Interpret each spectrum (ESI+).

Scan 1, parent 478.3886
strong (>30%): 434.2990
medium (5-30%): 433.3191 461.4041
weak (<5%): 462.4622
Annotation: Best ion formula, uncertain: C29H52NO4+. A better scan would help confirm this. Much of the strong signal is not assigned to this ion. Eluted at 2498 s.

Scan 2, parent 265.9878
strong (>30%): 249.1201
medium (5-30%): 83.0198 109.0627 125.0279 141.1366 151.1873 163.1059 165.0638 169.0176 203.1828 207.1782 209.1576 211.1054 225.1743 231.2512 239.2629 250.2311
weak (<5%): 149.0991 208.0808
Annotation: Reads as inorganic or metal-containing ion. A better scan would help confirm this. Estimated probability 0.78. Eluted at 2534 s.

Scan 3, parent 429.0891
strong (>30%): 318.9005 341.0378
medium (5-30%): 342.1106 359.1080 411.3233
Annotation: Reads as siloxane background ion. A better scan would help confirm this. Estimated probability 0.93. Eluted at 2593 s.

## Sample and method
Source: Homo sapiens
Mass spectrometer: LTQ Orbitrap Velos
Sample metadata: treatment: icMERS-CoV infection; material: Calu-3 2B4 cells; time: 7 hours; method: lipidomics, positive mode
Dataset: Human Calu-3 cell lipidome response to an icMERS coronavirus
